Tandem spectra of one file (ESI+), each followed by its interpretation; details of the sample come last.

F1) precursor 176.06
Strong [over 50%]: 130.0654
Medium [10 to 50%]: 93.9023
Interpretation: Likely inorganic or metal-containing ion. A better scan would help confirm this. Estimated probability 0.78. Retention 15.7 min.

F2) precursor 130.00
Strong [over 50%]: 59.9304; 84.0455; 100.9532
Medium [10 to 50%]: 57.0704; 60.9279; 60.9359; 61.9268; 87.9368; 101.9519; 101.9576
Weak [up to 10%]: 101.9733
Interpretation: Likely inorganic or metal-containing ion. Estimated probability 0.80. Retention 16.1 min.

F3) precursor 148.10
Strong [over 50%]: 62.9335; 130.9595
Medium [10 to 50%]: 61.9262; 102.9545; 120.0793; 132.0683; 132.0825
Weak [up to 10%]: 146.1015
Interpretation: Likely inorganic or metal-containing ion. A better scan would help confirm this. Estimated probability 0.78. Retention 15.7 min.

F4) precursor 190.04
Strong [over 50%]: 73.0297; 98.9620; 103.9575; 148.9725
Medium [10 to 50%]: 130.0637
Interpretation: Likely inorganic or metal-containing ion. A better scan would help confirm this. Estimated probability 0.78. Retention 16.0 min.

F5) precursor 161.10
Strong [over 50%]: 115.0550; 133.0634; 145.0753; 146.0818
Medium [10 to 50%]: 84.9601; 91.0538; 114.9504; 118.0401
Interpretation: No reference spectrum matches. Formula: undetermined. Retention 15.7 min.

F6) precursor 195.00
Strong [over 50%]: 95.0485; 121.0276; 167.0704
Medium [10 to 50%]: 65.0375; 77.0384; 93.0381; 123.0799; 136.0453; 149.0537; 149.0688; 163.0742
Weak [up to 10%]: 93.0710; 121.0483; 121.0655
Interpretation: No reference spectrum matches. Formula: undetermined. Retention 16.1 min.

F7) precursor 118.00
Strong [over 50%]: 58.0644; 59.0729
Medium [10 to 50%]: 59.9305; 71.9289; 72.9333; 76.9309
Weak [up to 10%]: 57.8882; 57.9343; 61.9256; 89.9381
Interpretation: Likely inorganic or metal-containing ion. A better scan would help confirm this. Estimated probability 0.78. Retention 15.7 min.

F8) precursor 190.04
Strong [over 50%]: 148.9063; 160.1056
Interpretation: Likely inorganic or metal-containing ion. A better scan would help confirm this. Estimated probability 0.78. Retention 16.1 min.

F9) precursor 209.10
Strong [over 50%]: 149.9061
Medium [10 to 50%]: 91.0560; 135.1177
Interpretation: Likely inorganic or metal-containing ion. A better scan would help confirm this. Estimated probability 0.78. Retention 15.8 min.

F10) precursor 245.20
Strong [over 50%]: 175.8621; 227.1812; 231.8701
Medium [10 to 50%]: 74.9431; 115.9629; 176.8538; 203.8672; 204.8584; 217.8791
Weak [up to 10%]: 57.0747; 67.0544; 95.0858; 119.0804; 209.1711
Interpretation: Likely inorganic or metal-containing ion. A better scan would help confirm this. Estimated probability 0.78. Retention 15.7 min.

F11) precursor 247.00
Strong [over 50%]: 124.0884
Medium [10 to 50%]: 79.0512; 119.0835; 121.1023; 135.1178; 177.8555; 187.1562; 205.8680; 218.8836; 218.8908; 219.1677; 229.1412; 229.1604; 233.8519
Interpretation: Likely inorganic or metal-containing ion. A better scan would help confirm this. Estimated probability 0.78. Retention 16.1 min.

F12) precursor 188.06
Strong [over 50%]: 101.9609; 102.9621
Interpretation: Likely inorganic or metal-containing ion. A better scan would help confirm this. Estimated probability 0.78. Retention 15.8 min.

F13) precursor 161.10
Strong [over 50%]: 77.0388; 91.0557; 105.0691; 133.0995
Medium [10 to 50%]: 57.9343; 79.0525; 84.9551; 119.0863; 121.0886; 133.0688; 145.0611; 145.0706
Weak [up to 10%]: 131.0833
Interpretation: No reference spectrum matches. Formula: undetermined. Retention 16.1 min.

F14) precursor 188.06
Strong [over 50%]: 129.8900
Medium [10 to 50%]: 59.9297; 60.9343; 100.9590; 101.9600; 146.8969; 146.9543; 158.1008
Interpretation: Likely inorganic or metal-containing ion. Estimated probability 0.80. Retention 15.8 min.

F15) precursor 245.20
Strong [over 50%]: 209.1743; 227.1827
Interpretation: Likely inorganic or metal-containing ion. A better scan would help confirm this. Estimated probability 0.78. Retention 15.8 min.

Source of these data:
Source: Mus musculus
Acquired on: ABI Sciex 5600 TripleTOF
Treatment: none (chow diet)
Genotype: Ahr heterozygous (Ahr+/-)
Material: serum
Sample: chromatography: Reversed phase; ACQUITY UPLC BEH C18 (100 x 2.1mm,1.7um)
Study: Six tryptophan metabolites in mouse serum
